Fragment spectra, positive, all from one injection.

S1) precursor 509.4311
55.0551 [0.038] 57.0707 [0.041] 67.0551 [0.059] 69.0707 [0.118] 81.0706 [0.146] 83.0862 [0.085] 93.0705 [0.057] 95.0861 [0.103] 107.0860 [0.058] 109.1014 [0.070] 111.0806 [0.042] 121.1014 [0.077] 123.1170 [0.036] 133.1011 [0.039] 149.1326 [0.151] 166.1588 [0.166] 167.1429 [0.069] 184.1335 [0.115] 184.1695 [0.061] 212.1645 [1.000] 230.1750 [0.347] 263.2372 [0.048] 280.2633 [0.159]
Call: Tentative formulas, best first: C30H57N2O4+ 0.73. Assuming C30H57N2O4+: assigned ions: 280.2633 C18H34NO+, 263.2372 C18H31O+, 230.1750 C12H24NO3+, 212.1645 C12H22NO2+, 184.1695 C11H22NO+, 184.1335 C10H18NO2+, 167.1429 C11H19O+, 166.1588 C11H20N+, 149.1326 C11H17+, 121.1014 C9H13+, 111.0806 C7H11O+, 109.1014 C8H13+, 107.0860 C8H11+, 95.0861 C7H11+, 93.0705 C7H9+, 83.0862 C6H11+, 81.0706 C6H9+, 69.0707 C5H9+, 67.0551 C5H7+, 57.0707 C4H9+. Collision energy 27.5.

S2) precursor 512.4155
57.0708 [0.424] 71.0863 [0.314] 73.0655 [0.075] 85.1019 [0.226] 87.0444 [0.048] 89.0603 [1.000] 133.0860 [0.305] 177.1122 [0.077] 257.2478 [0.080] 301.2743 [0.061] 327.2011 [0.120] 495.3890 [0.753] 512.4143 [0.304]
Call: [M+NH4]+ of C26H54O8; a weak lead is Dodecylheptaglycol, CCCCCCCCCCCCOCCOCCOCCOCCOCCOCCOCCO or something close to it. Likely class: Organooxygen compounds. Collision energy 27.5.
Chance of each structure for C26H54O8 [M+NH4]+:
Dodecylheptaglycol, CCCCCCCCCCCCOCCOCCOCCOCCOCCOCCOCCO, p=0.63
none of these, p=0.37
Assigned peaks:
57.0708: C4H9+
71.0863: C5H11+
73.0655: C4H9O+
85.1019: C6H13+
87.0444: C4H7O2+
89.0603: C4H9O2+
133.0860: C6H13O3+
177.1122: C8H17O4+
257.2478: C16H33O2+
327.2011: C14H31O8+
495.3890: C26H55O8+
512.4143: precursor

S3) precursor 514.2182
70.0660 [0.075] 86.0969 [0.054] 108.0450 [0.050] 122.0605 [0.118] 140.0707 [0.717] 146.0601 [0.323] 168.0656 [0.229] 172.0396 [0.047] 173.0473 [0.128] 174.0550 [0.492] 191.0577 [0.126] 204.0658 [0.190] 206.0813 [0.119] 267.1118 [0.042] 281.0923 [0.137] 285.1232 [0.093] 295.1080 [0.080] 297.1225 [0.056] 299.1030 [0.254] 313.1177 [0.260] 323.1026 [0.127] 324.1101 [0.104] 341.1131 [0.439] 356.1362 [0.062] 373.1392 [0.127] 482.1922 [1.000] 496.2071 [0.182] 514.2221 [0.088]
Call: Tentative composition C26H32N3O8+. Collision energy 27.5.
Assigned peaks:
70.0660: C4H8N+
86.0969: C5H12N+
108.0450: C6H6NO+
122.0605: C7H8NO+
140.0707: C7H10NO2+
146.0601: C9H8NO+
168.0656: C8H10NO3+
172.0396: C10H6NO2+
173.0473: C10H7NO2+•
174.0550: C10H8NO2+
191.0577: C10H9NO3+•
204.0658: C11H10NO3+
206.0813: C11H12NO3+
281.0923: C16H13N2O3+
285.1232: C16H17N2O3+
295.1080: C17H15N2O3+
299.1030: C16H15N2O4+
313.1177: C17H17N2O4+
323.1026: C18H15N2O4+
324.1101: C18H16N2O4+•
341.1131: C18H17N2O5+
373.1392: C19H21N2O6+
482.1922: C25H28N3O7+
496.2071: C26H30N3O7+
514.2221: precursor

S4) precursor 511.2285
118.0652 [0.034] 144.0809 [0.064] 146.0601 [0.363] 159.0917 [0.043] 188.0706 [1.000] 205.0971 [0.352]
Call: Tentative formulas, best first: C24H35N2O10+ 0.66. Assuming C24H35N2O10+: fragments: 205.0971 C11H13N2O2+, 188.0706 C11H10NO2+, 159.0917 C10H11N2+, 146.0601 C9H8NO+, 144.0809 C10H10N+. Collision energy 27.5.

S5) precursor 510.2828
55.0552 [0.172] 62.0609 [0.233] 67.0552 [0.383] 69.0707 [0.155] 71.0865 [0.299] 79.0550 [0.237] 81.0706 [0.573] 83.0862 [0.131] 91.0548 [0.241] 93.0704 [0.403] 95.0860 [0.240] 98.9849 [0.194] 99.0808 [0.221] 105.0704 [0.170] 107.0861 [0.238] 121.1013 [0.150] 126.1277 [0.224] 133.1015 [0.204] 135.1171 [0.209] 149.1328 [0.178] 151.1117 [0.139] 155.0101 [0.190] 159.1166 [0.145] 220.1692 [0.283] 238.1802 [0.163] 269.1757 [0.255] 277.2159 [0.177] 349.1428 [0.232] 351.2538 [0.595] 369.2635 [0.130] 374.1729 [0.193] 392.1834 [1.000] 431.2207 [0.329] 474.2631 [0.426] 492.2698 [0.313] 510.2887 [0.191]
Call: Mass differences fit 2 H2O to 474.2631, C2H8NO4P to 369.2635. Low-mass fragments fit 159.1166 C12H15+, 151.1117 C10H15O+, 149.1328 C11H17+, 135.1171 C10H15+, 133.1015 C10H13+, 126.1277 C8H16N+, 121.1013 C9H13+, 107.0861 C8H11+, 105.0704 C8H9+, 99.0808 C6H11O+, 95.0860 C7H11+, 93.0704 C7H9+, 91.0548 C7H7+, 83.0862 C6H11+. Often a marker: 91.0548 (benzyl or tropylium); isomers are possible. Collision energy 27.5.

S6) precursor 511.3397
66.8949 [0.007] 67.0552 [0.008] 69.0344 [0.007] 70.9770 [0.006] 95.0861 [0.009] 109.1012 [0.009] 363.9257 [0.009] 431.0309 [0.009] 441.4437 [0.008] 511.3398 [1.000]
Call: Tentative composition C30H48NaO5+. Collision energy 27.5.

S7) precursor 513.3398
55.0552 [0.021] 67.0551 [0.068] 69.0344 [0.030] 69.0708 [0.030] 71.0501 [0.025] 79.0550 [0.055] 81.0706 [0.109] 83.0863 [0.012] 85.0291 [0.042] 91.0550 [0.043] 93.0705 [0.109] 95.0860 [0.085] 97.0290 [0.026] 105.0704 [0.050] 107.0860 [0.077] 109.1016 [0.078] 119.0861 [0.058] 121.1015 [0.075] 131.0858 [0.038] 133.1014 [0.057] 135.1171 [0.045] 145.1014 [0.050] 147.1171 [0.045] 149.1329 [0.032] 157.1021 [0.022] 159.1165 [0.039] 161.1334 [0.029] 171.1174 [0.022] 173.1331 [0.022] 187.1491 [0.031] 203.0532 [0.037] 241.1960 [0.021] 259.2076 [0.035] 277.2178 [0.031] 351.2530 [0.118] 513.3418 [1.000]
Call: Low-mass fragments fit 173.1331 C13H17+, 171.1174 C13H15+, 149.1329 C11H17+, 147.1171 C11H15+, 145.1014 C11H13+, 135.1171 C10H15+, 133.1014 C10H13+, 131.0858 C10H11+, 121.1015 C9H13+, 119.0861 C9H11+, 109.1016 C8H13+, 107.0860 C8H11+, 105.0704 C8H9+, 97.0290 C5H5O2+, 95.0860 C7H11+, 93.0705 C7H9+, 85.0291 C4H5O2+, 81.0706 C6H9+. Collision energy 27.5.

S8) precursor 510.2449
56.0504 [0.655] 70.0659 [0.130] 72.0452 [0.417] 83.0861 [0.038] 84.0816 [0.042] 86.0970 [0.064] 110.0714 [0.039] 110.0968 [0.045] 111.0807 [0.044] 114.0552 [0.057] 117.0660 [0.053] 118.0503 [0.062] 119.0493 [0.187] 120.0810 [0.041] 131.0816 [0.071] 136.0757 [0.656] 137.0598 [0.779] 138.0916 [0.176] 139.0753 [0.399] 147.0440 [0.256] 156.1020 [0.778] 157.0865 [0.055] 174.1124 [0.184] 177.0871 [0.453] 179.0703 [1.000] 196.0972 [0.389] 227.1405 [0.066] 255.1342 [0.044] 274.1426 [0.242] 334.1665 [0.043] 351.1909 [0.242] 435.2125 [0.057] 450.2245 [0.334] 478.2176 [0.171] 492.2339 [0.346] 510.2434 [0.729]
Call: Tentative composition C24H36N3O9+. Collision energy 27.5.
Assigned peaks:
56.0504: C3H6N+
70.0659: C4H8N+
72.0452: C3H6NO+
84.0816: C5H10N+
86.0970: C5H12N+
110.0968: C7H12N+
111.0807: C7H11O+
114.0552: C5H8NO2+
117.0660: C4H9N2O2+
118.0503: C4H8NO3+
119.0493: C8H7O+
120.0810: C8H10N+
131.0816: C5H11N2O2+
136.0757: C8H10NO+
137.0598: C8H9O2+
138.0916: C8H12NO+
139.0753: C8H11O2+
147.0440: C9H7O2+
156.1020: C8H14NO2+
157.0865: C8H13O3+
174.1124: C8H16NO3+
177.0871: C6H13N2O4+
179.0703: C10H11O3+
196.0972: C10H14NO3+
255.1342: C12H19N2O4+
334.1665: C18H24NO5+
351.1909: C18H27N2O5+
435.2125: C22H31N2O7+
450.2245: C22H32N3O7+
478.2176: C23H32N3O8+
492.2339: C24H34N3O8+
510.2434: precursor

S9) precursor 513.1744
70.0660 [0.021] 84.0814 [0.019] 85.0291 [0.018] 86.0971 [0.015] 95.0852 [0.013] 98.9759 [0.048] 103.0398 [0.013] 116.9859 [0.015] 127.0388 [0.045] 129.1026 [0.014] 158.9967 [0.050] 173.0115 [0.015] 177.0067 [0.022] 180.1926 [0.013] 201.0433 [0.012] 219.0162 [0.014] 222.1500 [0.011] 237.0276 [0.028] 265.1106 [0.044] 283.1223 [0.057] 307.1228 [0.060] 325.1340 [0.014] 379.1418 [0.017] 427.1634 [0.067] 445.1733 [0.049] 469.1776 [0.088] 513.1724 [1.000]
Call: Low-mass fragments fit 129.1026 C6H13N2O+, 127.0388 C6H7O3+, 95.0852 C7H11+, 86.0971 C5H12N+, 85.0291 C4H5O2+, 84.0814 C5H10N+. Often a marker: 86.0971 (leucine or isoleucine immonium), 84.0814 (lysine or pipecolate immonium); isomers are possible. Collision energy 27.5.

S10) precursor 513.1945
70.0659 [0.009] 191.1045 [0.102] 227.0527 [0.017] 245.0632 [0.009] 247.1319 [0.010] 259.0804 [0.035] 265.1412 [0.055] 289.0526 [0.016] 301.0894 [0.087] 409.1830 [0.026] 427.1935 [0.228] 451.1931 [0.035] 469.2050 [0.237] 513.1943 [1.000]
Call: Ion C22H34NaO12+, likely [M+Na]+ of C22H34O12; structure open. Collision energy 27.5.
Assigned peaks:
191.1045: C10H16NaO2+
227.0527: C8H12NaO6+
247.1319: C13H20NaO3+
265.1412: C13H22NaO4+
289.0526: C9H14NaO9+
301.0894: C11H18NaO8+
409.1830: C19H30NaO8+
427.1935: C19H32NaO9+
451.1931: C21H32NaO9+
469.2050: C21H34NaO10+
513.1943: precursor

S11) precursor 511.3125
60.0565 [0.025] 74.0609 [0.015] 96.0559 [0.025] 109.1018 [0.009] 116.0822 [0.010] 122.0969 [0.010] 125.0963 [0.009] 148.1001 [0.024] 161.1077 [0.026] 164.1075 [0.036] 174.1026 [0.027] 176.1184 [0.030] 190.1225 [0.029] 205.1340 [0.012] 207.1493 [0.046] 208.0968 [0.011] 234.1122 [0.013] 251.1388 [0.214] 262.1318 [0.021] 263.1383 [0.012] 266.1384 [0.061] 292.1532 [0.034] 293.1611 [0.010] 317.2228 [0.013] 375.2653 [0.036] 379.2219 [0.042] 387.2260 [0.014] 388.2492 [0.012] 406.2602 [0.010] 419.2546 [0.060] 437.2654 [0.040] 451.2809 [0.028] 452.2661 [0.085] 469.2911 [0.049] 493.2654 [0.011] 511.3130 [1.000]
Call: Low-mass fragments fit 174.1026 C10H12N3+, 164.1075 C10H14NO+, 161.1077 C10H13N2+, 96.0559 C4H6N3+. Tentative formulas, best first: C25H43N4O7+ 0.18. Collision energy 27.5.

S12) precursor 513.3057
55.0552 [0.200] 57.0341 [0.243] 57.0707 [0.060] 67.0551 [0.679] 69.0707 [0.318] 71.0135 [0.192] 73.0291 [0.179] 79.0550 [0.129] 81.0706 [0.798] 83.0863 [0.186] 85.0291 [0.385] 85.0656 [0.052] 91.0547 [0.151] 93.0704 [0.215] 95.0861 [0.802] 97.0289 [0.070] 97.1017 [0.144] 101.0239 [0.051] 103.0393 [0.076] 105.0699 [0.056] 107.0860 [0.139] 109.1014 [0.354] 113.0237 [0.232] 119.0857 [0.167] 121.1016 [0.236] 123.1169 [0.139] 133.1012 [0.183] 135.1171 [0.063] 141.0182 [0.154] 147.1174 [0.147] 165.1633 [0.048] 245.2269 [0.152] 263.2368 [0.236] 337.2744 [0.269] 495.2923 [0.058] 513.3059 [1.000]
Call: [M+H-H2O]+ of C27H46O10; a weak lead is CCCCCCCCC=CCCCCCCCC(=O)OCC(O)COC(=O)CC(O)(CC(=O)O)C(=O)O or something close to it. Collision energy 27.5.
Assigned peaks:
55.0552: C4H7+
57.0341: C3H5O+
57.0707: C4H9+
67.0551: C5H7+
69.0707: C5H9+
71.0135: C3H3O2+
73.0291: C3H5O2+
79.0550: C6H7+
81.0706: C6H9+
83.0863: C6H11+
85.0291: C4H5O2+
85.0656: C5H9O+
91.0547: C7H7+
93.0704: C7H9+
95.0861: C7H11+
97.0289: C5H5O2+
97.1017: C7H13+
101.0239: C4H5O3+
103.0393: C4H7O3+
105.0699: C8H9+
107.0860: C8H11+
109.1014: C8H13+
113.0237: C5H5O3+
119.0857: C9H11+
121.1016: C9H13+
123.1169: C9H15+
133.1012: C10H13+
135.1171: C10H15+
141.0182: C6H5O4+
147.1174: C11H15+
165.1633: C12H21+
245.2269: C18H29+
263.2368: C18H31O+
337.2744: C21H37O3+
513.3059: precursor

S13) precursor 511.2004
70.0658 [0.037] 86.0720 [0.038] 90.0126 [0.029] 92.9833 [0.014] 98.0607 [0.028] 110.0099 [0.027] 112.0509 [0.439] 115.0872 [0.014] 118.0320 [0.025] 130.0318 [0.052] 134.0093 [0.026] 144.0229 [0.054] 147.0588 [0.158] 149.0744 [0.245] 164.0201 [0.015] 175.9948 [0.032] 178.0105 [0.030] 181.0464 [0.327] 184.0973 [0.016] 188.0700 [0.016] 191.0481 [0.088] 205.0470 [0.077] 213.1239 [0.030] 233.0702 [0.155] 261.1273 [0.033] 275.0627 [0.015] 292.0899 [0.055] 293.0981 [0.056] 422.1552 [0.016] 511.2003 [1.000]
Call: Low-mass fragments fit 112.0509 C4H6N3O+, 98.0607 C5H8NO+, 70.0658 C4H8N+. Collision energy 27.5.

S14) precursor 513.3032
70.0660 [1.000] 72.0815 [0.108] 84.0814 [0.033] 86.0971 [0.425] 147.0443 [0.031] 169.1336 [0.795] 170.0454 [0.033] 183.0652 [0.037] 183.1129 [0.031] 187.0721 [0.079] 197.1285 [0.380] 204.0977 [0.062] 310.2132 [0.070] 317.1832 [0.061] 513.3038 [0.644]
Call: Ion C23H41N6O7+, likely [M+H]+ of C23H40N6O7; structure open. Collision energy 27.5.
Assigned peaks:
70.0660: C4H8N+
72.0815: C4H10N+
86.0971: C5H12N+
169.1336: C9H17N2O+
197.1285: C10H17N2O2+
204.0977: C7H14N3O4+
310.2132: C16H28N3O3+
317.1832: C13H25N4O5+
513.3038: precursor

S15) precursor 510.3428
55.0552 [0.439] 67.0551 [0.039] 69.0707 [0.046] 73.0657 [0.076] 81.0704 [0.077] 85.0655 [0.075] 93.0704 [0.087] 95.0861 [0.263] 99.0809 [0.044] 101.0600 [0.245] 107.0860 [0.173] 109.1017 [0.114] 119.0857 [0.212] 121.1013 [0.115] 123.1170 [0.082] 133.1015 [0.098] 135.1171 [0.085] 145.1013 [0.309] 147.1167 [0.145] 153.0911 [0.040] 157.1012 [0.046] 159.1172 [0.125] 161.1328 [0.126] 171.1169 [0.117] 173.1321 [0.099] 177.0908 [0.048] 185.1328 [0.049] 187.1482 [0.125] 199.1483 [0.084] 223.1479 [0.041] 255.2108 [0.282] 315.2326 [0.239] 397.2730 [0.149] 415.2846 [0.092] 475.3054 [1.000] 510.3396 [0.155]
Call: Tentative composition C28H48NO7+. Collision energy 27.5.
Assigned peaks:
55.0552: C4H7+
69.0707: C5H9+
73.0657: C4H9O+
81.0704: C6H9+
85.0655: C5H9O+
93.0704: C7H9+
95.0861: C7H11+
99.0809: C6H11O+
101.0600: C5H9O2+
107.0860: C8H11+
109.1017: C8H13+
119.0857: C9H11+
121.1013: C9H13+
123.1170: C9H15+
133.1015: C10H13+
135.1171: C10H15+
145.1013: C11H13+
147.1167: C11H15+
153.0911: C9H13O2+
157.1012: C12H13+
159.1172: C12H15+
161.1328: C12H17+
171.1169: C13H15+
173.1321: C13H17+
177.0908: C11H13O2+
185.1328: C14H17+
187.1482: C14H19+
199.1483: C15H19+
223.1479: C17H19+
255.2108: C19H27+
315.2326: C21H31O2+
397.2730: C26H37O3+
415.2846: C26H39O4+
475.3054: C28H43O6+
510.3396: precursor

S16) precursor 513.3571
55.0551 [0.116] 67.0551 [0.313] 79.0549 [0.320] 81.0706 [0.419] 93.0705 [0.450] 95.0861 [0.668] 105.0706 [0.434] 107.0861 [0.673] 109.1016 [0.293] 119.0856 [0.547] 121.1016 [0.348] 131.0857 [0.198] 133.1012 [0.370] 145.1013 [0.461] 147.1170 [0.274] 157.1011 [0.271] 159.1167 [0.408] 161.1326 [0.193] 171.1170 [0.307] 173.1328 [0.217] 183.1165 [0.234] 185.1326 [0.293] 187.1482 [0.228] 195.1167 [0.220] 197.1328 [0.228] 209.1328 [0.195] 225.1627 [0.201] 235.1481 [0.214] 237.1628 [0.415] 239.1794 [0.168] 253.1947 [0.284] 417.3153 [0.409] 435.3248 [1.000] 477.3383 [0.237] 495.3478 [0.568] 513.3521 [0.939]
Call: Mass differences fit H2O to 495.3478. Low-mass fragments fit 173.1328 C13H17+, 171.1170 C13H15+, 161.1326 C12H17+, 159.1167 C12H15+, 157.1011 C12H13+, 147.1170 C11H15+, 145.1013 C11H13+, 133.1012 C10H13+, 131.0857 C10H11+, 121.1016 C9H13+, 119.0856 C9H11+, 109.1016 C8H13+, 107.0861 C8H11+, 105.0706 C8H9+, 95.0861 C7H11+, 93.0705 C7H9+, 79.0549 C6H7+. Collision energy 27.5.

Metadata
Organism listed for the study: Astragalus membranaceus
Instrument: Q Exactive
Project: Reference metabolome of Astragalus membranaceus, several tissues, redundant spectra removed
